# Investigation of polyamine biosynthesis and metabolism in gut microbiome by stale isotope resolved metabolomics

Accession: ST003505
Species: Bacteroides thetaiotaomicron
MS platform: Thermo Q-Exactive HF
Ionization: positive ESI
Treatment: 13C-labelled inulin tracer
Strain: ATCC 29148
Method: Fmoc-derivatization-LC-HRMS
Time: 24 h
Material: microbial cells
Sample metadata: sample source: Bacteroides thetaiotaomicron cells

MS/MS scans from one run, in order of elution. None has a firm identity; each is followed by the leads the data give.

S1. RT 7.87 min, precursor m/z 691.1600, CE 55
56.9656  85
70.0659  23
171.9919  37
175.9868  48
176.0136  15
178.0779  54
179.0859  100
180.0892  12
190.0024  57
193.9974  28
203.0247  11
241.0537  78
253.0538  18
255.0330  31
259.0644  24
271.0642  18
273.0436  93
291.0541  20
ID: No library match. No formula scored well. Low-mass fragments fit 70.0659 C4H8N+.

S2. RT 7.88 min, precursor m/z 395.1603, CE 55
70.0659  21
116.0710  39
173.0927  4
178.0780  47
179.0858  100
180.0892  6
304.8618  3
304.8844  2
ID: Tentatively O=C(NCC(=O)N1CCCC1C(=O)O)OCC1c2ccccc2-c2ccccc21 or a related isomer (C22H22N2O5, [M+H]+). Likely class: Fluorenes. (p = 0.57).
Peak formulas, by exact mass: 70.0659 C4H8N+; 116.0710 C5H10NO2+; 173.0927 C7H13N2O3+; 178.0780 C14H10+•; 179.0858 C14H11+
Possible structures for C22H22N2O5 [M+H]+ (probability): 57% O=C(NCC(=O)N1CCCC1C(=O)O)OCC1c2ccccc2-c2ccccc21; 3% O=C(O)CN(C(=O)CNC(=O)OCC1c2ccccc2-c2ccccc21)C1CC1; 3% CN(C(=O)CNC(=O)OCC1c2ccccc2-c2ccccc21)C1(C(=O)O)CC1; 3% C=CCN(CC(=O)O)C(=O)CNC(=O)OCC1c2ccccc2-c2ccccc21; 34% none of these

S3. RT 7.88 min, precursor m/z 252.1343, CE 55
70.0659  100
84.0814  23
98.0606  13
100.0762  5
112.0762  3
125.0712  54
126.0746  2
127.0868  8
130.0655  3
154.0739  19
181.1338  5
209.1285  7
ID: Ion formula probably C12H18N3O3+. (p = 0.51).
Peak formulas, by exact mass: 70.0659 C4H8N+ (C8H10N2O3 lost); 84.0814 C5H10N+ (C7H8N2O3 lost); 98.0606 C5H8NO+ (C7H10N2O2 lost); 100.0762 C5H10NO+ (C7H8N2O2 lost); 125.0712 C6H9N2O+ (C6H9NO2 lost); 127.0868 C6H11N2O+ (C6H7NO2 lost); 154.0739 C7H10N2O2+•; 181.1338 C10H17N2O+ (C2HNO2 lost); 209.1285 C11H17N2O2+ (HNCO lost)

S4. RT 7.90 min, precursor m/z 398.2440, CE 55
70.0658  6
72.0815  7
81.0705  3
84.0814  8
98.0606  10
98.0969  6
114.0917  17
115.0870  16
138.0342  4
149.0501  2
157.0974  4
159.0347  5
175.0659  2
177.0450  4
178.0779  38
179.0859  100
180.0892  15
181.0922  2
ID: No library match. Formula candidates: C23H32N3O3+ (82% of fragment height). If right, neutral C23H31N3O3, [M+H]+. If C23H32N3O3+: fragment formulas: 179.0859 C14H11+, 115.0870 C5H11N2O+, 114.0917 C6H12NO+, 98.0969 C6H12N+, 98.0606 C5H8NO+, 84.0814 C5H10N+, 72.0815 C4H10N+, 70.0658 C4H8N+.

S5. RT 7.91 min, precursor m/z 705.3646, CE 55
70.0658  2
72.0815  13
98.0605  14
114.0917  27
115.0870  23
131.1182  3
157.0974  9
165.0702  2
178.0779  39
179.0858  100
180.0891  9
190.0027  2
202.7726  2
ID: Ion formula probably C42H49N4O6+. (p = 0.68).
Peak formulas, by exact mass: 72.0815 C4H10N+; 98.0605 C5H8NO+; 114.0917 C6H12NO+; 115.0870 C5H11N2O+; 157.0974 C7H13N2O2+; 178.0779 C14H10+•; 179.0858 C14H11+

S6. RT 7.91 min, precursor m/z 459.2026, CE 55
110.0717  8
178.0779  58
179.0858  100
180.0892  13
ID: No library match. Formula candidates: C18H31N6O6S+ (95% of fragment height). Low-mass fragments fit 110.0717 C5H8N3+.

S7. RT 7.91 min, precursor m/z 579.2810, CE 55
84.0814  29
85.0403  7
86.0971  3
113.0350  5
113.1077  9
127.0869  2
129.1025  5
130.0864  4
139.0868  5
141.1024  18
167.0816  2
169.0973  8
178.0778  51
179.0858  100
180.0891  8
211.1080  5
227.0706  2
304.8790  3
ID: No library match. No formula scored well. Low-mass fragments fit 169.0973 C8H13N2O2+, 141.1024 C7H13N2O+, 139.0868 C7H11N2O+, 129.1025 C6H13N2O+, 113.1077 C6H13N2+, 113.0350 C4H5N2O2+, 85.0403 C3H5N2O+, 84.0814 C5H10N+.

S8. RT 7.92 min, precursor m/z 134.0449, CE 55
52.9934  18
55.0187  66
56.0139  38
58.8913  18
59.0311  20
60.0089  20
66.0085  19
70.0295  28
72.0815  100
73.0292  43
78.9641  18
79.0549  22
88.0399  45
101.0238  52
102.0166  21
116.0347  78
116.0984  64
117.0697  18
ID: C4H8NO4+; most likely C4H7NO4 as [M+H]+. No structure assigned.

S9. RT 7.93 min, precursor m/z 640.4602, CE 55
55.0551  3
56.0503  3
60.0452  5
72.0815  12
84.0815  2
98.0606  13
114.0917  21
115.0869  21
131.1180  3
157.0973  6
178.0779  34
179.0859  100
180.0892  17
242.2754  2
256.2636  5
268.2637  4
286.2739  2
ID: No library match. No formula scored well. Low-mass fragments fit 157.0973 C7H13N2O2+, 115.0869 C5H11N2O+, 114.0917 C6H12NO+, 98.0606 C5H8NO+, 72.0815 C4H10N+.

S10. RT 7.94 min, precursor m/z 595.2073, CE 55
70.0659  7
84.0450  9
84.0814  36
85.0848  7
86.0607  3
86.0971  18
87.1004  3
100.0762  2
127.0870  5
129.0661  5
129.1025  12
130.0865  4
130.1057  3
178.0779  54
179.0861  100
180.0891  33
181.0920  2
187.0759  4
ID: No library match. No formula scored well. Low-mass fragments fit 129.1025 C6H13N2O+, 127.0870 C6H11N2O+, 86.0971 C5H12N+, 84.0814 C5H10N+, 84.0450 C4H6NO+, 70.0659 C4H8N+.

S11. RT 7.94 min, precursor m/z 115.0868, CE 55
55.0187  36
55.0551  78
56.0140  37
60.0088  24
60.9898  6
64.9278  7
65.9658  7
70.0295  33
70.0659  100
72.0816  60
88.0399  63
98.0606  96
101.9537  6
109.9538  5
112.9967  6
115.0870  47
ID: C5H11N2O+; most likely C5H10N2O as [M+H]+. No structure assigned. (p = 0.86).
Peak formulas, by exact mass: 55.0187 C3H3O+ (C2H8N2 lost); 55.0551 C4H7+ (CH4N2O lost); 56.0140 C2H2NO+ (C3H9N lost); 70.0295 C3H4NO+ (C2H7N lost); 70.0659 C4H8N+ (CH3NO lost); 72.0816 C4H10N+ (HNCO lost); 98.0606 C5H8NO+ (NH3 lost); 115.0870 C5H11N2O+ precursor
Possible structures for C5H10N2O [M+H]+ (probability): 30% 1,3-diazepan-2-one, O=C1NCCCCN1; 15% pyrrolidine-1-carboxamide, NC(=O)N1CCCC1; 55% none of these

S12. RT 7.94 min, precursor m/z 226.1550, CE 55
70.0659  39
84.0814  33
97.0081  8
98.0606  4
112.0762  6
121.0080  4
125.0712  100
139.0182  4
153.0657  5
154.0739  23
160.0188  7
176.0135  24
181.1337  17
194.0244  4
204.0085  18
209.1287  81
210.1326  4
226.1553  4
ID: C11H20N3O2+; most likely C11H19N3O2 as [M+H]+. No structure assigned. (p = 0.80).
Peak formulas, by exact mass: 70.0659 C4H8N+ (C7H12N2O2 lost); 84.0814 C5H10N+ (C6H10N2O2 lost); 112.0762 C6H10NO+ (C5H10N2O lost); 125.0712 C6H9N2O+ (C5H11NO lost); 153.0657 C7H9N2O2+ (C4H11N lost); 154.0739 C7H10N2O2+•; 181.1337 C10H17N2O+ (CH3NO lost); 209.1287 C11H17N2O2+ (NH3 lost); 226.1553 C11H20N3O2+ precursor
Possible structures for C11H19N3O2 [M+H]+ (probability): 30% NCCCCC1NC(=O)C2CCCN2C1=O; 70% none of these

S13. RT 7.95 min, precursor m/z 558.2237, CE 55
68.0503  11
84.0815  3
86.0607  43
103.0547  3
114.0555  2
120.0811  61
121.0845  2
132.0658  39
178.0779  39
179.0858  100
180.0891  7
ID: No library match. Formula candidates: C31H32N3O7+ (90% of fragment height). If right, neutral C31H31N3O7, [M+H]+. If C31H32N3O7+: fragments: 179.0858 C14H11+, 132.0658 C5H10NO3+, 120.0811 C8H10N+, 86.0607 C4H8NO+, 68.0503 C4H6N+.

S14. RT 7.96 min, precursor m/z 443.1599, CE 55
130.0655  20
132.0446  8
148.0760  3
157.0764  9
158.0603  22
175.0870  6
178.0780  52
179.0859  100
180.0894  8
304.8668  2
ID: C26H23N2O5+; most likely C26H22N2O5 as [M+H]+. No structure assigned. (p = 0.85).
Peak formulas, by exact mass: 130.0655 C9H8N+; 132.0446 C8H6NO+; 157.0764 C10H9N2+; 158.0603 C10H8NO+; 175.0870 C10H11N2O+; 178.0780 C14H10+•; 179.0859 C14H11+
Possible structures for C26H22N2O5 [M+H]+ (probability): 46% O=C(NC(CC1C(=O)Nc2ccccc21)C(=O)O)OCC1c2ccccc2-c2ccccc21; 6% O=C(O)C1CC2(O)c3ccccc3NC2N1C(=O)OCC1c2ccccc2-c2ccccc21 (in silico); 48% none of these

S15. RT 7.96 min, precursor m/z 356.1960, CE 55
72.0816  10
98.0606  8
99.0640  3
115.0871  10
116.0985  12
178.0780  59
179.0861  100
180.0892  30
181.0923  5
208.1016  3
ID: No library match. No formula scored well. Low-mass fragments fit 115.0871 C5H11N2O+, 98.0606 C5H8NO+, 72.0816 C4H10N+. The spectrum may be mixed.
